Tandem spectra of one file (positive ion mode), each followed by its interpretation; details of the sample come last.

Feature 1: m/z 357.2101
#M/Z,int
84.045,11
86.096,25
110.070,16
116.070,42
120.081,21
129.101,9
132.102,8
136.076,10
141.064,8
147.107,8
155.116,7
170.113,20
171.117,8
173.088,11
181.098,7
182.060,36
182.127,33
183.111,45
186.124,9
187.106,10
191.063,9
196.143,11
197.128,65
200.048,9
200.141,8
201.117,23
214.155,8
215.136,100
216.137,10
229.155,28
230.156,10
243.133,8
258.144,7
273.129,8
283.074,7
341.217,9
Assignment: Low-mass fragments fit 116.070 C5H10NO2+, 86.096 C5H12N+, 84.045 C4H6NO+. Commonly read as 86.096 (leucine or isoleucine immonium), though other structures fit. No confident formula. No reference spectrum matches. RT 178 s.

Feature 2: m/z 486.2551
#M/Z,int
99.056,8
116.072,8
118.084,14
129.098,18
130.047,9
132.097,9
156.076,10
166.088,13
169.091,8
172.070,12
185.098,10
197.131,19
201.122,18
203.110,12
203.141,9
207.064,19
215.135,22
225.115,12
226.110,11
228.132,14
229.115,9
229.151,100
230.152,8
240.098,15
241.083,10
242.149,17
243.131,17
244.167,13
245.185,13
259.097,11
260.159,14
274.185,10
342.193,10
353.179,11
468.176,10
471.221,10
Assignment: Low-mass fragments fit 118.084 C5H12NO2+, 99.056 C4H7N2O+. No confident formula. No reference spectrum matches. RT 181 s.

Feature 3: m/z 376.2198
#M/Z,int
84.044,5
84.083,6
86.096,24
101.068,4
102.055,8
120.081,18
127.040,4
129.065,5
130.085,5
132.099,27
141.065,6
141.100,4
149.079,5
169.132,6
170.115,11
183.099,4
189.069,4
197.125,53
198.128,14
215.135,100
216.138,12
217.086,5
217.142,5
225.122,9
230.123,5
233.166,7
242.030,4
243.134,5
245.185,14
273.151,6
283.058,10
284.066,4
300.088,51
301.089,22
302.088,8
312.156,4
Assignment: Low-mass fragments fit 102.055 C4H8NO2+, 86.096 C5H12N+. Commonly read as 86.096 (leucine or isoleucine immonium), though other structures fit. No confident formula. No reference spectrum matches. RT 203 s.

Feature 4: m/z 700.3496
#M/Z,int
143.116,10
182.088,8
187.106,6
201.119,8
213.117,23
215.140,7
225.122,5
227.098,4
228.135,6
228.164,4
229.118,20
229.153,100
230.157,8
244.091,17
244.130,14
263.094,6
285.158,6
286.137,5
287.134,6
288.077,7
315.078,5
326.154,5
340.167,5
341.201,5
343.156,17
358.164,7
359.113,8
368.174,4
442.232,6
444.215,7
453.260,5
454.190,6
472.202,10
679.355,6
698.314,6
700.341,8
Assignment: No confident formula. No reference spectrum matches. RT 208 s.

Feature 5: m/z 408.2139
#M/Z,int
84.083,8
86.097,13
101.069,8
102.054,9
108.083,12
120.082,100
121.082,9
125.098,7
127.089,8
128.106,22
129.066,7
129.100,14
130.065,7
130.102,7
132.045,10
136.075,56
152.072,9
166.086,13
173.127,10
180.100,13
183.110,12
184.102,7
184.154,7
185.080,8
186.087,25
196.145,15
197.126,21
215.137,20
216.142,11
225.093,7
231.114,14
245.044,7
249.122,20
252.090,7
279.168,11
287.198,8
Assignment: Ion formula probably C20H30N3O6+. A better scan would help confirm this. Estimated probability 0.69. RT 219 s.
Peak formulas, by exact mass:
m/z 287.198 C19H27O2+
m/z 279.168 C15H23N2O3+
m/z 249.122 C13H17N2O3+
m/z 231.114 C18H15+
m/z 215.137 C10H19N2O3+
m/z 197.126 C10H17N2O2+
m/z 185.080 C9H13O4+
m/z 183.110 C9H15N2O2+
m/z 180.100 C10H14NO2+
m/z 173.127 C8H17N2O2+
m/z 166.086 C9H12NO2+
m/z 136.075 C8H10NO+
m/z 132.045 C8H6NO+
m/z 130.065 C9H8N+
m/z 129.100 C6H13N2O+
m/z 129.066 C5H9N2O2+
m/z 128.106 C7H14NO+
m/z 102.054 C4H8NO2+
m/z 101.069 C4H9N2O+
m/z 86.097 C5H12N+
Possible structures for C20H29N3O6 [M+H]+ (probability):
Glu-Leu-Phe, CC(C)CC(NC(=O)C(N)CCC(=O)O)C(=O)NC(Cc1ccccc1)C(=O)O: 0.10
Glu-Ile-Phe, CCC(C)C(NC(=O)C(N)CCC(=O)O)C(=O)NC(Cc1ccccc1)C(=O)O: 0.07
Phe-Leu-Glu, CC(C)CC(NC(=O)C(N)Cc1ccccc1)C(=O)NC(CCC(=O)O)C(=O)O: 0.04
Phe-Glu-Leu, CC(C)CC(NC(=O)C(CCC(=O)O)NC(=O)C(N)Cc1ccccc1)C(=O)O: 0.03
Glu-Phe-Leu, CC(C)CC(NC(=O)C(Cc1ccccc1)NC(=O)C(N)CCC(=O)O)C(=O)O: 0.03
none of these: 0.73

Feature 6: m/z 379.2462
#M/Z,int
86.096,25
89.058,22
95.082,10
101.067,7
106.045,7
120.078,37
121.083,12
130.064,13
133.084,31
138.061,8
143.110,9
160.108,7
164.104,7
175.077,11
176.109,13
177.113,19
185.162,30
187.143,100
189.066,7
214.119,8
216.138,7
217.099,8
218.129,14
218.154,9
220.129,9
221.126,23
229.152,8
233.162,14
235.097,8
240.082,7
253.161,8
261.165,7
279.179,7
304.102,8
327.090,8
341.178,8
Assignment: Low-mass fragments fit 89.058 C4H9O2+, 86.096 C5H12N+. Commonly read as 89.058 (polyethylene glycol unit), 86.096 (leucine or isoleucine immonium), though other structures fit. No confident formula. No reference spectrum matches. RT 220 s.

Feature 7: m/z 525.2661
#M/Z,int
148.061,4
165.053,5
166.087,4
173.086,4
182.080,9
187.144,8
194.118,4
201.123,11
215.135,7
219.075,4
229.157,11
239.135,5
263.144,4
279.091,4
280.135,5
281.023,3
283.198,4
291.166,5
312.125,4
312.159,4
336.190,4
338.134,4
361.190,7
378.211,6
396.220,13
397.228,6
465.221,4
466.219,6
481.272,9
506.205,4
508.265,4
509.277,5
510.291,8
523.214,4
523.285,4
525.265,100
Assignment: Precursor loses CO2 to 481.272, C5H7NO3 to 396.220. No confident formula. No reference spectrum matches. RT 227 s.

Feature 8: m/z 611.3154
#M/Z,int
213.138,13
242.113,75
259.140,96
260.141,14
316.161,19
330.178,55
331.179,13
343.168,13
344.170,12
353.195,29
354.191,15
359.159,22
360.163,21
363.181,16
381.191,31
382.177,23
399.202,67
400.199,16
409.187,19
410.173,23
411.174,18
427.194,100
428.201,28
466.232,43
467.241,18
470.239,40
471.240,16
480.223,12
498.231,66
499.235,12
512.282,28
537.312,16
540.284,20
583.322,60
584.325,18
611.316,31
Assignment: Precursor loses CO to 583.322, C2H2O3 to 537.312. No confident formula. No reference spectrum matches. RT 250 s.

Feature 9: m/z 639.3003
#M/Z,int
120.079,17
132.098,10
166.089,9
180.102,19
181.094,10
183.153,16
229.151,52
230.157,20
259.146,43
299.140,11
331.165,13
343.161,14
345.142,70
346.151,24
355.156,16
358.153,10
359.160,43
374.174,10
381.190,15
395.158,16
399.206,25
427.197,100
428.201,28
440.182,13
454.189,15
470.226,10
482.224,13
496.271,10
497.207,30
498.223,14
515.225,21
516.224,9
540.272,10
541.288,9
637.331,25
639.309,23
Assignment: Ion C33H43N4O9+, likely [M+H]+ of C33H42N4O9; structure open. A better scan would help confirm this. Estimated probability 0.75. RT 261 s.
Peak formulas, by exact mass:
m/z 540.272 C29H38N3O7+
m/z 515.225 C28H35O9+
m/z 497.207 C30H29N2O5+
m/z 496.271 C29H38NO6+
m/z 454.189 C24H28N3O6+
m/z 440.182 C23H26N3O6+
m/z 395.158 C22H23N2O5+
m/z 358.153 C22H20N3O2+
m/z 259.146 C20H19+
m/z 229.151 C11H21N2O3+
m/z 181.094 C9H13N2O2+
m/z 180.102 C10H14NO2+
m/z 120.079 C8H10N+

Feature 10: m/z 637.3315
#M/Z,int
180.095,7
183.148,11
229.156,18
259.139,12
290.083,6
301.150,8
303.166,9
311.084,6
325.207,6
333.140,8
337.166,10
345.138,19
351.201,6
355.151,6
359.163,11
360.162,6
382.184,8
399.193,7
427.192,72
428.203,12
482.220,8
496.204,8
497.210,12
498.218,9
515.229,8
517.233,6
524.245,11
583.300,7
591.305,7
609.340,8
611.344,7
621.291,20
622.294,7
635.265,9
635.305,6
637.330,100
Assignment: Precursor loses CO to 609.340, 3 H2O to 583.300. No confident formula. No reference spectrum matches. RT 262 s.

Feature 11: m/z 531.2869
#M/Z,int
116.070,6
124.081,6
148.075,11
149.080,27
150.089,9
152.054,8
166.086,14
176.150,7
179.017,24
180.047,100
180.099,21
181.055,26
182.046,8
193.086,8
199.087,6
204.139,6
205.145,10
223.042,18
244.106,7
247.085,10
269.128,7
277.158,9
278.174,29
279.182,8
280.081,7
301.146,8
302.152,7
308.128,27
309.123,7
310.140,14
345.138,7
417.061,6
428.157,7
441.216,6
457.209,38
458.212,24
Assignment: Low-mass fragments fit 116.070 C5H10NO2+. No confident formula. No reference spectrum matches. RT 267 s.

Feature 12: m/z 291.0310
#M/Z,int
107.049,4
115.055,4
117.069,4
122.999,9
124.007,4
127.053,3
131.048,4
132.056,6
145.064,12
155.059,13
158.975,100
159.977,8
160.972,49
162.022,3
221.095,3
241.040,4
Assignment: Ion formula probably C16H13Cl2O+. Estimated probability 0.89. RT 274 s.
Peak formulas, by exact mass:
m/z 158.975 C7H5Cl2+
m/z 145.064 C10H9O+
m/z 122.999 C7H4Cl+
m/z 117.069 C9H9+
m/z 115.055 C9H7+

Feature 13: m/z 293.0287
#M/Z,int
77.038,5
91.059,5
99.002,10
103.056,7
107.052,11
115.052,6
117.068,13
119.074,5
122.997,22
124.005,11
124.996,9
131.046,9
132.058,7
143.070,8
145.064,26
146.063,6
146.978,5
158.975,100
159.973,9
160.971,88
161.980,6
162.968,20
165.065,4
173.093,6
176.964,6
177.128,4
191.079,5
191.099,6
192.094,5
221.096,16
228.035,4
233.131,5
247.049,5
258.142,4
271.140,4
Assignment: Reads as calcium adduct ion (CaC10H14O6Na+). Estimated probability 0.53. RT 282 s.

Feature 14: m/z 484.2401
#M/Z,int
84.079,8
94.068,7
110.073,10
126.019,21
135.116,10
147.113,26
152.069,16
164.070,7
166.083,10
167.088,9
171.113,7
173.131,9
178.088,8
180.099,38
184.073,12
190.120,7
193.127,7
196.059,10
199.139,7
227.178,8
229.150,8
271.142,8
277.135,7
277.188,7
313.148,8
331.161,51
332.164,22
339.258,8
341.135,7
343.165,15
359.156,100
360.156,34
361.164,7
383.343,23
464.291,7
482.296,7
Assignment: Ion C26H34N3O6+, likely [M+H]+ of C26H33N3O6; structure open. A better scan would help confirm this. Estimated probability 0.78. RT 287 s.
Peak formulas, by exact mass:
m/z 361.164 C20H25O6+
m/z 359.156 C19H23N2O5+
m/z 341.135 C20H21O5+
m/z 331.161 C18H23N2O4+
m/z 277.188 C16H25N2O2+
m/z 271.142 C16H19N2O2+
m/z 227.178 C17H23+
m/z 196.059 C9H10NO4+
m/z 190.120 C12H16NO+
m/z 184.073 C12H10NO+
m/z 180.099 C10H14NO2+
m/z 173.131 C13H17+
m/z 171.113 C8H15N2O2+
m/z 164.070 C9H10NO2+
m/z 152.069 C8H10NO2+
m/z 147.113 C6H15N2O2+
m/z 135.116 C10H15+
m/z 84.079 C5H10N+

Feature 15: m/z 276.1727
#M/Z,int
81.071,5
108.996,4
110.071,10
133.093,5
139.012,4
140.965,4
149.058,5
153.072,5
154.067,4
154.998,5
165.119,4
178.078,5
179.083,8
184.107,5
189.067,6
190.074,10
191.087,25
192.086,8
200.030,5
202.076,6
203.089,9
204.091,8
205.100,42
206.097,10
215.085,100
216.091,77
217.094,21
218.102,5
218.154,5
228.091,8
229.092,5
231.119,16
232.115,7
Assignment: Formula candidates: C20H22N+ (score 0.57, explains 38%). Top candidate: [M+H]+ of C20H21N. Under C20H22N+: fragments: 206.097 C15H12N+, 205.100 C16H13+, 189.067 C15H9+, 179.083 C14H11+, 81.071 C6H9+. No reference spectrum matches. RT 293 s.

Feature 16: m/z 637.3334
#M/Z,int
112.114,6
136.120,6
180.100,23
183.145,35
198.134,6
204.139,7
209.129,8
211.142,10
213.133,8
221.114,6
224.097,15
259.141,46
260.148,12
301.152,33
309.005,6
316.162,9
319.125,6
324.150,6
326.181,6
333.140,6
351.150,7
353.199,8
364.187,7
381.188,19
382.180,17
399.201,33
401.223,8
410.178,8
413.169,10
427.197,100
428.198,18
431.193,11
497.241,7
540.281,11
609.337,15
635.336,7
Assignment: Ion C33H45N6O7+, likely [M+H]+ of C33H44N6O7; structure open. A better scan would help confirm this. Estimated probability 0.85. RT 301 s.
Peak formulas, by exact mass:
m/z 609.337 C32H45N6O6+
m/z 540.281 C28H38N5O6+
m/z 410.178 C21H24N5O4+
m/z 224.097 C5H14N5O5+
m/z 213.133 C9H17N4O2+
m/z 211.142 C11H19N2O2+
m/z 204.139 C13H18NO+
m/z 198.134 C8H16N5O+
m/z 180.100 C10H14NO2+
Possible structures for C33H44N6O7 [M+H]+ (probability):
CC(C)CC1NC(=O)C2CCCN2C(=O)C(NC(=O)C2CCC(=O)N2)C(C(C)C)c2ccc3c(c[nH]c3c2)CC(C(=O)O)NC1=O (in silico): 0.06
CCC(C)C1NC(=O)C2CCCN2C(=O)C(NC(=O)C2CCC(=O)N2)C(C(C)C)c2ccc3c(c[nH]c3c2)CC(C(=O)O)NC1=O (in silico): 0.05
none of these: 0.89

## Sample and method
Listed for the study as a whole: Homo sapiens, Bacteria
Instrument: Orbitrap Fusion
Preparation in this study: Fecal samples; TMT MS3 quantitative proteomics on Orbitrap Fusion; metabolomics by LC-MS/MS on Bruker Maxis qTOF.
Data set: UC Severity Multiomics MSV000082094
Keywords: Ulcerative Colitis, Metaproteomics, Quantitative Proteomics
Accession: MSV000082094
